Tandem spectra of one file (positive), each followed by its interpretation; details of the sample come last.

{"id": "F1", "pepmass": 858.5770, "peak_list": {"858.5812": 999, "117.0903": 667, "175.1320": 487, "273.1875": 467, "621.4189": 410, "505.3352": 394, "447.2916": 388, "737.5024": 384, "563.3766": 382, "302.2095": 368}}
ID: Unassigned. Retention time: 9.2 min.

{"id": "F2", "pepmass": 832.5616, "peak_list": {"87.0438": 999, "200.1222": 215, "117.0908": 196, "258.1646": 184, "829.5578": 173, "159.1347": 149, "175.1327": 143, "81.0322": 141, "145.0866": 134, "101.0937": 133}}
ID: By mass alone: 145.0866 C7H13O3+, 87.0438 C4H7O2+. Retention time: 9.2 min.

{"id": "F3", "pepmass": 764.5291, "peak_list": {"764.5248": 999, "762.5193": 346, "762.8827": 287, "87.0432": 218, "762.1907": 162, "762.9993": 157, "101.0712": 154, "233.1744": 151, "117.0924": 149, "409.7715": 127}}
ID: By mass alone: 101.0712 C4H9N2O+, 87.0432 C4H7O2+. Retention time: 9.2 min.

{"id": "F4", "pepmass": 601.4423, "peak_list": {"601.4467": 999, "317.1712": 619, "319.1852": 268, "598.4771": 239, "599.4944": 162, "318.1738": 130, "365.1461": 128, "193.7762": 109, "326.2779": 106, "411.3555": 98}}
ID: Ion formula probably C37H61O6+. This scan alone may not settle the call. Some main peaks are unassigned, so the spectrum may be mixed. Retention time: 9.2 min.

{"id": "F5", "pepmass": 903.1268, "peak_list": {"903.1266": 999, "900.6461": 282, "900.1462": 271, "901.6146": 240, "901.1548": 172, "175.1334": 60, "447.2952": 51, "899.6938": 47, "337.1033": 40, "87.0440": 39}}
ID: By mass alone: 87.0440 C4H7O2+. Retention time: 9.3 min.

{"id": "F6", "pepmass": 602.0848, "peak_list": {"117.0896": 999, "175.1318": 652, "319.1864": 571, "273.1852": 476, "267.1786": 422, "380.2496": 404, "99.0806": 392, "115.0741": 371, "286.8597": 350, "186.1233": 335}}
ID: By mass alone: 99.0806 C6H11O+. Retention time: 9.3 min.

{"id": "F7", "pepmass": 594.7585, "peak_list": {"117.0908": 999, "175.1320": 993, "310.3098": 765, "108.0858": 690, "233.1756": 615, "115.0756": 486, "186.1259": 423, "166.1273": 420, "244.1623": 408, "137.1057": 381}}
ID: By mass alone: 115.0756 C6H11O2+. Retention time: 9.3 min.

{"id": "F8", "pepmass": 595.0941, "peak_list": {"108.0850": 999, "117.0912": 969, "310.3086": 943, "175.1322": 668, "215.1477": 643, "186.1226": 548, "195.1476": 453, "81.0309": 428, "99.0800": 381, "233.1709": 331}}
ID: By mass alone: 117.0912 C6H13O2+. Retention time: 9.3 min.

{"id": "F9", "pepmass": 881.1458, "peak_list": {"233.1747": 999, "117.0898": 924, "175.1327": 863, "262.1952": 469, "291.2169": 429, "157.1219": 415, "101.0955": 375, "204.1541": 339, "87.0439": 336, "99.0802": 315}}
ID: By mass alone: 87.0439 C4H7O2+. Retention time: 9.3 min.

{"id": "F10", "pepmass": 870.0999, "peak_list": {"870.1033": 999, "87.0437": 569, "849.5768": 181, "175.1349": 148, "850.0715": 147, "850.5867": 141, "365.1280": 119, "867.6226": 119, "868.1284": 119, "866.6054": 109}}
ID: By mass alone: 87.0437 C4H7O2+. Retention time: 9.3 min.

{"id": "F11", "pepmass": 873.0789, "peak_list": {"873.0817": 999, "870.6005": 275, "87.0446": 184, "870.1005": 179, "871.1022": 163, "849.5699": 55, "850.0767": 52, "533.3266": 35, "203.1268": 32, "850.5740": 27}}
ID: By mass alone: 87.0446 C4H7O2+. Retention time: 9.4 min.

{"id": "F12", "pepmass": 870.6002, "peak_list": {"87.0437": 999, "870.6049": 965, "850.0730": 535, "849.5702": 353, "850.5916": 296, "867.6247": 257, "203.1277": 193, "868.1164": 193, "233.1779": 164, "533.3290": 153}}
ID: Losses from the precursor: HF to 850.5916. By mass alone: 87.0437 C4H7O2+. Retention time: 9.4 min.

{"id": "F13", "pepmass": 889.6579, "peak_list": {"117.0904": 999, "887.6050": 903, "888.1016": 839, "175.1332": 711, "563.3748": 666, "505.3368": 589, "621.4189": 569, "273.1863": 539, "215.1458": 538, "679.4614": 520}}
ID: No annotation. Retention time: 9.4 min.

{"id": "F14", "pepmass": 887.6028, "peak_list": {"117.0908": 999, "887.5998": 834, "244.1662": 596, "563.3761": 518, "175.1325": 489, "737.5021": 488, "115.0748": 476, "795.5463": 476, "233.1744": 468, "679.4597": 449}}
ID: Unknown. Retention time: 9.4 min.

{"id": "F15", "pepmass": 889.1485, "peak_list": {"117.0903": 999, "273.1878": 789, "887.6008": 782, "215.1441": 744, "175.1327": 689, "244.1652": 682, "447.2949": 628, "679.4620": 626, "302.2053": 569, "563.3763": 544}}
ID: No annotation. Retention time: 9.4 min.

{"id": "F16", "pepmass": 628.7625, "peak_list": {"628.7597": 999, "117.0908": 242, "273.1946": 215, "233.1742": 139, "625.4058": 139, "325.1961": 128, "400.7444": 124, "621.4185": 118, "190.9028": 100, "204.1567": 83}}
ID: Likely inorganic or metal-containing ion. This scan alone may not settle the call. Retention time: 9.4 min.

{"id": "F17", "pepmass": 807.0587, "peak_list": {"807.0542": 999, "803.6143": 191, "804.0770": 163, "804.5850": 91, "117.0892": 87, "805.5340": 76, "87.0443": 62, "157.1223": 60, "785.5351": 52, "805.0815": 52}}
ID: By mass alone: 157.1223 C9H17O2+, 87.0443 C4H7O2+. Retention time: 9.5 min.

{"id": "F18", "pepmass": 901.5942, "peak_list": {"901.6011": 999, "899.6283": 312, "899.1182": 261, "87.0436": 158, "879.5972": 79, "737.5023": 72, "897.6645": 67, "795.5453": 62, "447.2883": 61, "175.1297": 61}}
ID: By mass alone: 87.0436 C4H7O2+. Retention time: 9.5 min.

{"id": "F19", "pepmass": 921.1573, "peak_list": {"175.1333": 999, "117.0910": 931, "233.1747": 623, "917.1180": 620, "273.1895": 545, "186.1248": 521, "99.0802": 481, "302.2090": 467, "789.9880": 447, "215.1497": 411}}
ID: By mass alone: 117.0910 C6H13O2+. Retention time: 9.5 min.

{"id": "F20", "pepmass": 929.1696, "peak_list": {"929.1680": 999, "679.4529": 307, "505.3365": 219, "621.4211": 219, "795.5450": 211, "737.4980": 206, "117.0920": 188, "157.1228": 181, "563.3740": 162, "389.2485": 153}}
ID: By mass alone: 157.1228 C9H17O2+. Retention time: 9.5 min.

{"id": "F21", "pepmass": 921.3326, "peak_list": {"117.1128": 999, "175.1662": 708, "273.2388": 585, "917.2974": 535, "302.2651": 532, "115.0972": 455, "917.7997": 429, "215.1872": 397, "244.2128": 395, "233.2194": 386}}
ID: By mass alone: 117.1128 C4H13N4+, 115.0972 C4H11N4+. Retention time: 9.5 min.

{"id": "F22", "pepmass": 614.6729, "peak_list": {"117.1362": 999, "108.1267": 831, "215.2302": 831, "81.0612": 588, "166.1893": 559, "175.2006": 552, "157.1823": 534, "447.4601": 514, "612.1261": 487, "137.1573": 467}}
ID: Unknown. Retention time: 9.6 min.

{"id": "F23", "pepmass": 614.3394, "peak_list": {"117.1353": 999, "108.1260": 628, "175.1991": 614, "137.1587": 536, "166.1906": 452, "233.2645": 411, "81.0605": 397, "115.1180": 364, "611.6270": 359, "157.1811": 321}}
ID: Unknown. Retention time: 9.6 min.

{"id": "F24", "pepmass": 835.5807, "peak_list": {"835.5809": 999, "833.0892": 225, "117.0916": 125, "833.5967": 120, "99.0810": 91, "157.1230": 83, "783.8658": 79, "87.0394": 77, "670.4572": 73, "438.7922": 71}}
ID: By mass alone: 157.1230 C9H17O2+, 117.0916 C6H13O2+, 99.0810 C6H11O+. Retention time: 9.7 min.

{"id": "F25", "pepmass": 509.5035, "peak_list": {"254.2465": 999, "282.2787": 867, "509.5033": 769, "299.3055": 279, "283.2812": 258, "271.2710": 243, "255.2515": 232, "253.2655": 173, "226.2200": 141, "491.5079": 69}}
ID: [M+H]+ of C32H64N2O2; a weak lead is N-[2-(tetradecanoylamino)ethyl]hexadecanamide, CCCCCCCCCCCCCCCC(=O)NCCNC(=O)CCCCCCCCCCCCC or something close to it. This scan alone may not settle the call. Retention time: 9.7 min.
Candidates for C32H64N2O2 [M+H]+, with the chance of each: N-[2-(tetradecanoylamino)ethyl]hexadecanamide, CCCCCCCCCCCCCCCC(=O)NCCNC(=O)CCCCCCCCCCCCC 0.62; none of these 0.38

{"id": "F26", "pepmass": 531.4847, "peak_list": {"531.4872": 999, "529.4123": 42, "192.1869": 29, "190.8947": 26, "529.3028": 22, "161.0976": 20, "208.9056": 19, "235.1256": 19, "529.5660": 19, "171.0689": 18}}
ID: Ion formula probably C32H64N2NaO2+. Another ion of the same compound would help confirm this. Retention time: 9.7 min.

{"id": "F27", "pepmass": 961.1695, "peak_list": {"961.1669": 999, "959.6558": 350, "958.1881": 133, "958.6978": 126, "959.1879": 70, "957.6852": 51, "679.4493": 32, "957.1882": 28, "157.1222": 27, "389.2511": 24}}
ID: By mass alone: 157.1222 C9H17O2+. Retention time: 9.7 min.

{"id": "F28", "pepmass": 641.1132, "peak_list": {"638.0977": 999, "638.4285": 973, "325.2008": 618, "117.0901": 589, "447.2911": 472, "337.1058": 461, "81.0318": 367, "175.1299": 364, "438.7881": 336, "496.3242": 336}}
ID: Ion formula probably C30H25O16+. This scan alone may not settle the call. Some main peaks are unassigned, so the spectrum may be mixed. Retention time: 9.7 min.

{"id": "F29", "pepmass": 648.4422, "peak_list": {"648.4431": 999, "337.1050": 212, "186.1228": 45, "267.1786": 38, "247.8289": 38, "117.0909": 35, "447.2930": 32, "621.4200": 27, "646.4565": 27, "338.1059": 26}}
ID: By mass alone: 117.0909 C6H13O2+. Retention time: 9.7 min.

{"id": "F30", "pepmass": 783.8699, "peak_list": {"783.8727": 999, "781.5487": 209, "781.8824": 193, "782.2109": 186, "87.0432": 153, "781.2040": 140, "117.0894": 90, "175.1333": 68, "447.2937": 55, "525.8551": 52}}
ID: By mass alone: 87.0432 C4H7O2+. Retention time: 9.8 min.

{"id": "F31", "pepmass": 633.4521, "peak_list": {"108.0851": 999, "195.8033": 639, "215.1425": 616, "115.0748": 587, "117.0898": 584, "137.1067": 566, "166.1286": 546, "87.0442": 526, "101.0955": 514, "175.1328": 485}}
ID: By mass alone: 137.1067 C8H13N2+, 87.0442 C4H7O2+. Retention time: 9.8 min.

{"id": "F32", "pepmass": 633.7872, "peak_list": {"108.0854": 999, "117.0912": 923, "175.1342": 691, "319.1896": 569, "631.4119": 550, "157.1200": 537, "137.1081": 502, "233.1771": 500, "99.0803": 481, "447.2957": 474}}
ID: By mass alone: 117.0912 C6H13O2+. Retention time: 9.8 min.

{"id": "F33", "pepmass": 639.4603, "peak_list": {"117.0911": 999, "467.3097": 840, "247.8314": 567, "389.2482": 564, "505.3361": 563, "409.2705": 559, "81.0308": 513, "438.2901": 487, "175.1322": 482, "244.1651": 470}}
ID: By mass alone: 117.0911 C6H13O2+. Retention time: 9.8 min.

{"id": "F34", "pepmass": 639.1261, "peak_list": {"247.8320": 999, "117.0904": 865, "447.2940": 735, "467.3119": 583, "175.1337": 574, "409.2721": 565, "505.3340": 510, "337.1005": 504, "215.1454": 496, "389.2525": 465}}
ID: No confident match or formula. Retention time: 9.8 min.

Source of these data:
Sample origin: Homo sapiens
Instrument: maXis
This injection: material: feces
Title: Danone fermentation study
